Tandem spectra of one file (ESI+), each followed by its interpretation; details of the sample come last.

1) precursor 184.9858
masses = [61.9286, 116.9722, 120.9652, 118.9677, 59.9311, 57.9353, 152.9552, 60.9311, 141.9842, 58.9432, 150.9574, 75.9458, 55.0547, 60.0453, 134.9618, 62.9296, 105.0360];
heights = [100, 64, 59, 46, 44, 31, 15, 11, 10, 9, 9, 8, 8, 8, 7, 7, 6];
Reads as inorganic or metal-containing ion. Confidence 0.80. RT = 29.8 min

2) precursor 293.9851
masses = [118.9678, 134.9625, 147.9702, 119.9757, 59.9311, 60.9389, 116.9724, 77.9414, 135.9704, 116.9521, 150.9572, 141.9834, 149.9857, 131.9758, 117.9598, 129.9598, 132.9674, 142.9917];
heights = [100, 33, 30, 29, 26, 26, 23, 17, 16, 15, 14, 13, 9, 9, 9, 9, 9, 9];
Reads as inorganic or metal-containing ion. Confidence 0.80. RT = 29.9 min

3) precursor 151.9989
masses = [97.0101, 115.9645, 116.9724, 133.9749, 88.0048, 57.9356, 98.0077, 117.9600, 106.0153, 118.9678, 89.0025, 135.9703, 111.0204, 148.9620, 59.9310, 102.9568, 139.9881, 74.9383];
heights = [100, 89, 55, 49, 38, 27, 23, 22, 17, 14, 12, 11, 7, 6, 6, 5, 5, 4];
Reads as inorganic or metal-containing ion. Confidence 0.80. RT = 30.0 min

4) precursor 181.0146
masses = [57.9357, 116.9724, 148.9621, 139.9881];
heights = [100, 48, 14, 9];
Reads as inorganic or metal-containing ion. Confidence 0.80. RT = 29.9 min

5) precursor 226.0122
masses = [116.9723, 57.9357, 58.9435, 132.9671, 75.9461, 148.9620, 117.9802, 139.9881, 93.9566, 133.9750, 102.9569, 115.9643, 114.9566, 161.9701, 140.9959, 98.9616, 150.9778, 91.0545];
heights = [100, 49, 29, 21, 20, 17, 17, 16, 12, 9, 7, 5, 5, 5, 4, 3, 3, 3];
Reads as inorganic or metal-containing ion. Confidence 0.80. RT = 29.9 min

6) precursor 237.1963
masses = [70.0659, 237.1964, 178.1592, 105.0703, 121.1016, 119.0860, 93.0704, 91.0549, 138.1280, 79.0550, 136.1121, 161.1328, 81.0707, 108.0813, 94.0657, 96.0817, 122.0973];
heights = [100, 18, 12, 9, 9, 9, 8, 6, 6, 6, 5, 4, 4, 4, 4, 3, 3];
ion = ["C4H8N+", "C14H25N2O+ (precursor)", "C12H20N+", "C8H9+", "C9H13+", "C9H11+", "C7H9+", "C7H7+", "C9H16N+", "C6H7+", "C9H14N+", "C12H17+", "C6H9+", "C7H10N+", "", "", ""]
C14H25N2O+; most likely C14H24N2O as [M+H]+. No structure assigned. Confidence 0.76. RT = 29.9 min

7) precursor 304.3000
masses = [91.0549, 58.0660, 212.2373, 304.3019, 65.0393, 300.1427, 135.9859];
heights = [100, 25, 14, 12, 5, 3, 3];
ion = ["C7H7+", "C3H8N+", "C14H30N+", "C21H38N+ (precursor)", "C5H5+", "", ""]
[M]+ of C21H38N; probably Benzododecinium, CCCCCCCCCCCC[N+](C)(C)Cc1ccccc1 or a near isomer. Class: Benzene and substituted derivatives. Confidence 0.79. RT = 29.9 min.
Structure candidates for C21H38N [M]+, most likely first: Benzododecinium, CCCCCCCCCCCC[N+](C)(C)Cc1ccccc1 (79%); none of these (21%)

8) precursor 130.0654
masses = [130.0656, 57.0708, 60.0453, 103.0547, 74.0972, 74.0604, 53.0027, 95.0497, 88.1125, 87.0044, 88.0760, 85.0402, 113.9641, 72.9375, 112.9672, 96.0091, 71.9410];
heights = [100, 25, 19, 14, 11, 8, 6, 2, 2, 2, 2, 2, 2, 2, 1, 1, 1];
Tentative composition C9H8N+. This spectrum alone may not be enough to confirm it. RT = 29.9 min

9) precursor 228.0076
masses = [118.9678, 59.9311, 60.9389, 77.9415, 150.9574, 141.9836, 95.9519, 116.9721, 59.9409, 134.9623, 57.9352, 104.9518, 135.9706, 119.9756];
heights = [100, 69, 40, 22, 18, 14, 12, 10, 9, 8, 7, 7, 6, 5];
Reads as inorganic or metal-containing ion. Confidence 0.80. RT = 29.8 min

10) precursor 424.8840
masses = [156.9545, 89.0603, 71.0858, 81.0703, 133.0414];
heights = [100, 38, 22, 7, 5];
Small ions: 89.0603 C4H9O2+, 81.0703 C6H9+, 71.0858 C5H11+. No confident formula. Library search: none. RT = 29.7 min

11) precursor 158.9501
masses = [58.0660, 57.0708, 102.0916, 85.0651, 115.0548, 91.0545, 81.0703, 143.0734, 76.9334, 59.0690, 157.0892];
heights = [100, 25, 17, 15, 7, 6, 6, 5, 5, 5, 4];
No confident formula. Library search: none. RT = 29.8 min

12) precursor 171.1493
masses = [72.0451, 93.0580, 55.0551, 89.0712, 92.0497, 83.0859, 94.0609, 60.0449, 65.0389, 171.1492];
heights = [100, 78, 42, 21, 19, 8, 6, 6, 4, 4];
ion = ["C3H6NO+", "C6H7N+•", "C4H7+", "C3H9N2O+", "C6H6N+", "C6H11+", "", "C2H6NO+", "C5H5+", "C9H19N2O+ (precursor)"]
C9H19N2O+; most likely C9H18N2O as [M+H]+. No structure assigned. Confidence 0.88. RT = 29.9 min.
Structure candidates for C9H18N2O [M+H]+, most likely first: 3-Cyclohexyl-1,1-dimethylurea, CN(C)C(=O)NC1CCCCC1 (35%); none of these (65%)

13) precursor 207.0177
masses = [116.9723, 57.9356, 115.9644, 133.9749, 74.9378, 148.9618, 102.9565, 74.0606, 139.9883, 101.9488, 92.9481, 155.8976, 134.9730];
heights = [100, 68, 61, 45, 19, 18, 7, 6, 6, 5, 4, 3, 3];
Reads as inorganic or metal-containing ion. Confidence 0.80. RT = 29.7 min

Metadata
Instrument: Thermo-Fisher Q-Orbitrap MS/MS
Study design: Non-targeted UHPLC-Q-Exactive screening of pyrrolizidine alkaloids in Chinese medicinal plants. Runs are plant extracts.
Preparation in this study: UHPLC-Q-Exactive Orbitrap MS/MS of Chinese medicine extracts.
Dataset: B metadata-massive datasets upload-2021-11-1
